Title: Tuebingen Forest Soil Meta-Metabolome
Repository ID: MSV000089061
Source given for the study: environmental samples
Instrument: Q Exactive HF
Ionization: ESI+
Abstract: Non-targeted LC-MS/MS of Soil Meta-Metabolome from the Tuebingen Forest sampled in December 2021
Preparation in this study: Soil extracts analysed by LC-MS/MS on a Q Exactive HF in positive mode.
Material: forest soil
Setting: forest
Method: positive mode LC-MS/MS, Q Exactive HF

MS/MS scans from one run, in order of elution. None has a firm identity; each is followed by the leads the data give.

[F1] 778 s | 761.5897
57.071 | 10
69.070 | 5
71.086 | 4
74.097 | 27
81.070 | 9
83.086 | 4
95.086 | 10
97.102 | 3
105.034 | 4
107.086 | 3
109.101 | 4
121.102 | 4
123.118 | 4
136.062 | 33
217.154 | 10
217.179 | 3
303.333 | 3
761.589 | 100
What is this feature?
Fragments with one fitting formula: 136.062 C5H6N5+, 109.101 C8H13+, 107.086 C8H11+, 95.086 C7H11+, 83.086 C6H11+, 81.070 C6H9+, 74.097 C4H12N+, 71.086 C5H11+. Commonly read as 136.062 (protonated adenine), though other structures fit.

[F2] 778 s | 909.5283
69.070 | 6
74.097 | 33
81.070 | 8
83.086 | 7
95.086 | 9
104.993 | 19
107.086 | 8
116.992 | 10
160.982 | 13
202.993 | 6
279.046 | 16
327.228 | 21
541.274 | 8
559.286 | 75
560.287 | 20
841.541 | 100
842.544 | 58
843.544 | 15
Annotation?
Fragments with one fitting formula: 107.086 C8H11+, 95.086 C7H11+, 83.086 C6H11+, 81.070 C6H9+, 74.097 C4H12N+.

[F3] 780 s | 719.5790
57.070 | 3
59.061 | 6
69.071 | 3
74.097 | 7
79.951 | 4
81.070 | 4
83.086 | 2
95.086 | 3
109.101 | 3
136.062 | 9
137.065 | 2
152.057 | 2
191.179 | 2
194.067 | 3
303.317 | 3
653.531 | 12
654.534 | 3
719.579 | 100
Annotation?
Fragments with one fitting formula: 136.062 C5H6N5+, 109.101 C8H13+, 95.086 C7H11+, 83.086 C6H11+, 81.070 C6H9+, 74.097 C4H12N+. Commonly read as 136.062 (protonated adenine), though other structures fit.

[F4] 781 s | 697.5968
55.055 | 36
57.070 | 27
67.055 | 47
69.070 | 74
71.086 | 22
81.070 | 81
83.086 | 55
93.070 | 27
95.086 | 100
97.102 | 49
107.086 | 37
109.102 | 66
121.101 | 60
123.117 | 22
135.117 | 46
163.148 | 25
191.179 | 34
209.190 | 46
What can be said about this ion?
Fragments with one fitting formula: 163.148 C12H19+, 109.102 C8H13+, 107.086 C8H11+, 97.102 C7H13+, 95.086 C7H11+, 93.070 C7H9+, 83.086 C6H11+, 81.070 C6H9+.

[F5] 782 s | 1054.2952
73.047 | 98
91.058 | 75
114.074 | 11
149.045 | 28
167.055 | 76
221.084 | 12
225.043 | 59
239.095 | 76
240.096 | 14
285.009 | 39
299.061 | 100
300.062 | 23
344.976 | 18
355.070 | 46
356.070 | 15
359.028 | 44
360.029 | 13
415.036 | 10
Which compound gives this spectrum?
Likely siloxane background ion.

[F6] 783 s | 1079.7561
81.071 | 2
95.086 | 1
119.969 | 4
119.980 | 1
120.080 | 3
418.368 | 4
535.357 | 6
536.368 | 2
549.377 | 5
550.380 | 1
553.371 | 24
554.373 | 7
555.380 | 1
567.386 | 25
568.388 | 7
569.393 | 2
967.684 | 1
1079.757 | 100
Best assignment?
Fragments with one fitting formula: 120.080 C8H10N+, 95.086 C7H11+.

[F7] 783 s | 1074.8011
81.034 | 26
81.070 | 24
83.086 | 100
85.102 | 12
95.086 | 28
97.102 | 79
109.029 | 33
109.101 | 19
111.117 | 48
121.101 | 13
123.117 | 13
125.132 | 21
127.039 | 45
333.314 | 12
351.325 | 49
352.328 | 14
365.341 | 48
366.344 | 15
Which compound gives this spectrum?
Fragments with one fitting formula: 127.039 C6H7O3+, 111.117 C8H15+, 109.029 C6H5O2+, 97.102 C7H13+, 95.086 C7H11+, 83.086 C6H11+, 81.070 C6H9+, 81.034 C5H5O+.

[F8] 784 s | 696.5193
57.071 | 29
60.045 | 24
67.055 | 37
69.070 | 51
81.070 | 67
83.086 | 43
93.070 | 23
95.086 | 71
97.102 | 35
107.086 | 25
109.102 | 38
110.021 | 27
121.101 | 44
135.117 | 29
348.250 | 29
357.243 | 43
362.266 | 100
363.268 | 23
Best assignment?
Fragments with one fitting formula: 109.102 C8H13+, 107.086 C8H11+, 97.102 C7H13+, 95.086 C7H11+, 93.070 C7H9+, 81.070 C6H9+. Candidate ion formulas, none certain: C43H70NO6+ (score 0.53, explains 71%).

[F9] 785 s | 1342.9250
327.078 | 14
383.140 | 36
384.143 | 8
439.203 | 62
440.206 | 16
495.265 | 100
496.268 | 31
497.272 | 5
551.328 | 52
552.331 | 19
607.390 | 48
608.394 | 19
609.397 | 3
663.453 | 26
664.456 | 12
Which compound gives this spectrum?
Ion formula C84H130NO8P2+; adduct and structure open. This ion alone may not settle the call.

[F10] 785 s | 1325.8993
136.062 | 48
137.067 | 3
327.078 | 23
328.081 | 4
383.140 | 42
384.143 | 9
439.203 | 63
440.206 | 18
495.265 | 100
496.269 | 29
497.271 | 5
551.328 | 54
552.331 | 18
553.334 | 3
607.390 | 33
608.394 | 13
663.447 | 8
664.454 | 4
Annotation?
Likely Tris(2,4-di-tert-butylphenyl)phosphate, CC(C)(C)c1ccc(OP(=O)(Oc2ccc(C(C)(C)C)cc2C(C)(C)C)Oc2ccc(C(C)(C)C)cc2C(C)(C)C)c(C(C)(C)C)c1 (C42H63O4P, [2M+H]+). Class: Organic phosphoric acids and derivatives. This ion alone may not settle the call.

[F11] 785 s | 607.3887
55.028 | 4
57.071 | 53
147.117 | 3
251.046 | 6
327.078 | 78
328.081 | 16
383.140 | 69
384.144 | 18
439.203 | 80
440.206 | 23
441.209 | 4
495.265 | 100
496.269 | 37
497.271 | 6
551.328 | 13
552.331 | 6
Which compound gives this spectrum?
Precursor loses C4H8 to 551.328. Assigned ions: 495.265 C30H40O4P+, 439.203 C26H32O4P+, 327.078 C18H16O4P+. C38H56O4P+; most likely C38H55O4P as [M+H]+. No structure assigned. Class: Organic phosphoric acids and derivatives.
Structure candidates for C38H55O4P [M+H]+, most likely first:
  20% CC(C)(C)c1ccc(OP(=O)(Oc2ccc(C(C)(C)C)cc2C(C)(C)C)Oc2ccc(C(C)(C)C)cc2C(C)(C)C)cc1 (in silico)
  80% other

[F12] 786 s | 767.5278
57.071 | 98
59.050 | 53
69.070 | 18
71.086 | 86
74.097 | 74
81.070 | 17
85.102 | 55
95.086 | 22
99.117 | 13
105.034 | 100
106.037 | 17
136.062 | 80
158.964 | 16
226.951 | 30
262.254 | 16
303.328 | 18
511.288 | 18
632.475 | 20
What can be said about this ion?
Fragments with one fitting formula: 136.062 C5H6N5+, 99.117 C7H15+, 95.086 C7H11+, 81.070 C6H9+, 69.070 C5H9+. Commonly read as 136.062 (protonated adenine), though other structures fit.

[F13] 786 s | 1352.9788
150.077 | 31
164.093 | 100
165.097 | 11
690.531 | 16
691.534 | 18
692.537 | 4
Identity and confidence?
Fragments with one fitting formula: 164.093 C7H10N5+, 150.077 C6H8N5+.

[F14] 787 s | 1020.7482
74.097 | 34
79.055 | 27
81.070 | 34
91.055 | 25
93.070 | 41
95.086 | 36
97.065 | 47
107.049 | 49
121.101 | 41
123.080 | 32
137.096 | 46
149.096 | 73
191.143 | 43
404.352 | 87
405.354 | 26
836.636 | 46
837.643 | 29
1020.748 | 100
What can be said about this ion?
Fragments with one fitting formula: 149.096 C10H13O+, 137.096 C9H13O+, 107.049 C7H7O+, 97.065 C6H9O+, 95.086 C7H11+, 93.070 C7H9+, 81.070 C6H9+, 74.097 C4H12N+.

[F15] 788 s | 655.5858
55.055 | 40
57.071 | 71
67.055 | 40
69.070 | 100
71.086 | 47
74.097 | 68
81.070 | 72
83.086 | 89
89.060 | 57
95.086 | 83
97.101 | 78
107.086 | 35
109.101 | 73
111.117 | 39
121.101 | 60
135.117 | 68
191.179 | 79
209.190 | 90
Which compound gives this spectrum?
Fragments with one fitting formula: 111.117 C8H15+, 109.101 C8H13+, 107.086 C8H11+, 97.101 C7H13+, 95.086 C7H11+, 89.060 C4H9O2+, 83.086 C6H11+, 81.070 C6H9+. Commonly read as 89.060 (polyethylene glycol unit), though other structures fit.

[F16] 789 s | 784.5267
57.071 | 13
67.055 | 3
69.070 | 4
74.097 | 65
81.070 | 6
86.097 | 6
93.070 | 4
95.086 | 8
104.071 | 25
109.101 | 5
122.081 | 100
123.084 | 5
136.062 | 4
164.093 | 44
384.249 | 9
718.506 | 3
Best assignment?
Fragments with one fitting formula: 164.093 C7H10N5+, 122.081 C4H12NO3+, 109.101 C8H13+, 104.071 C4H10NO2+, 81.070 C6H9+.

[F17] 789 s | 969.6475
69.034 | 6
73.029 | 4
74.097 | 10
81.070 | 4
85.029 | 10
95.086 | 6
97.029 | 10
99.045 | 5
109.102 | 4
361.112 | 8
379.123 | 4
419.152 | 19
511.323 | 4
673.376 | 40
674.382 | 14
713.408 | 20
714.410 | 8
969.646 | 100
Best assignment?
Fragments with one fitting formula: 109.102 C8H13+, 99.045 C5H7O2+, 97.029 C5H5O2+, 95.086 C7H11+, 85.029 C4H5O2+, 81.070 C6H9+, 69.034 C4H5O+.

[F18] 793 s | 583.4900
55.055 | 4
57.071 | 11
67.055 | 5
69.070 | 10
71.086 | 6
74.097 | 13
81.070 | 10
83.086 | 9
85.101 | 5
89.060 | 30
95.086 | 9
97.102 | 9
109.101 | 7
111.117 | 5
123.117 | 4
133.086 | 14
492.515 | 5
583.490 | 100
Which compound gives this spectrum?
Fragments with one fitting formula: 111.117 C8H15+, 109.101 C8H13+, 97.102 C7H13+, 95.086 C7H11+, 89.060 C4H9O2+, 83.086 C6H11+, 81.070 C6H9+, 69.070 C5H9+. Commonly read as 89.060 (polyethylene glycol unit), though other structures fit.

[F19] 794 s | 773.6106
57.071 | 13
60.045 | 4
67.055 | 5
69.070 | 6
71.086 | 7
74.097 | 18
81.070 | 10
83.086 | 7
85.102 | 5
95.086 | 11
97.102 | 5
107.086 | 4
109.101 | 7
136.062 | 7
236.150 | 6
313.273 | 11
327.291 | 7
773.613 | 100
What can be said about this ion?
Fragments with one fitting formula: 109.101 C8H13+, 107.086 C8H11+, 97.102 C7H13+, 95.086 C7H11+, 85.102 C6H13+, 83.086 C6H11+, 81.070 C6H9+, 69.070 C5H9+.

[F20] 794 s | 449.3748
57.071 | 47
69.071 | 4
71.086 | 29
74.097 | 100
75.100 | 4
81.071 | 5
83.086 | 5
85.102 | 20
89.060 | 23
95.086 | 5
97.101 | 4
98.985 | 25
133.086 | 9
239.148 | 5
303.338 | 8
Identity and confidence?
Fragments with one fitting formula: 89.060 C4H9O2+, 85.102 C6H13+. Commonly read as 89.060 (polyethylene glycol unit), though other structures fit.

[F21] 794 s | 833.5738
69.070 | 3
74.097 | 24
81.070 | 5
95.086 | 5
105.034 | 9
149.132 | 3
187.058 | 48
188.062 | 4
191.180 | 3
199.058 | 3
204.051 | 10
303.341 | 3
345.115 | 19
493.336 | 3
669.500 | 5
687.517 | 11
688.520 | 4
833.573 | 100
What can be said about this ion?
Precursor loses C6H10O4 to 687.517. Fragments with one fitting formula: 149.132 C11H17+, 95.086 C7H11+, 81.070 C6H9+, 69.070 C5H9+.

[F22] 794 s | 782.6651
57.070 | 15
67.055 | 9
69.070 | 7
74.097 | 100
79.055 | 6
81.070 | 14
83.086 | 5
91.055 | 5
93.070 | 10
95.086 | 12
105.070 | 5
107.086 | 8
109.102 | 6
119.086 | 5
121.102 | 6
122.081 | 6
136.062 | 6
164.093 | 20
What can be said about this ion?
Fragments with one fitting formula: 164.093 C7H10N5+, 122.081 C4H12NO3+, 107.086 C8H11+, 95.086 C7H11+, 93.070 C7H9+, 81.070 C6H9+, 74.097 C4H12N+, 67.055 C5H7+.

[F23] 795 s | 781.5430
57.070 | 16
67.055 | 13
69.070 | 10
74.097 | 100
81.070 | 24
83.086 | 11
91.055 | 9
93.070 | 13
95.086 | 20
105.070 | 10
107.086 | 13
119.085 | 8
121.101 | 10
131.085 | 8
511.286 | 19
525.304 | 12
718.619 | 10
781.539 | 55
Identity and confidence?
Fragments with one fitting formula: 119.085 C9H11+, 107.086 C8H11+, 105.070 C8H9+, 95.086 C7H11+, 91.055 C7H7+, 69.070 C5H9+.

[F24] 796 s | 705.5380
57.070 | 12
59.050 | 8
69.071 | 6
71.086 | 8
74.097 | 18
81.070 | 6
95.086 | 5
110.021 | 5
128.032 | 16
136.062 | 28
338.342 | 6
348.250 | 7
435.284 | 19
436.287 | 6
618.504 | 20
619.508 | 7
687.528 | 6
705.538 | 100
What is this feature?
Precursor loses H2O to 687.528. Fragments with one fitting formula: 136.062 C5H6N5+, 95.086 C7H11+, 81.070 C6H9+, 71.086 C5H11+, 59.050 C3H7O+. Commonly read as 136.062 (protonated adenine), though other structures fit.

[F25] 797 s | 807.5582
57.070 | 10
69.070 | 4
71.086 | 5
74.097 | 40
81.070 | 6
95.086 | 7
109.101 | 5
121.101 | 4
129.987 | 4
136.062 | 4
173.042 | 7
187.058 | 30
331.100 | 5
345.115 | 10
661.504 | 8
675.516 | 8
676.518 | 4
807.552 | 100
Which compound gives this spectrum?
Precursor loses C5H8O4 to 675.516. Fragments with one fitting formula: 136.062 C5H6N5+, 109.101 C8H13+, 95.086 C7H11+, 81.070 C6H9+, 74.097 C4H12N+, 71.086 C5H11+, 69.070 C5H9+, 57.070 C4H9+.
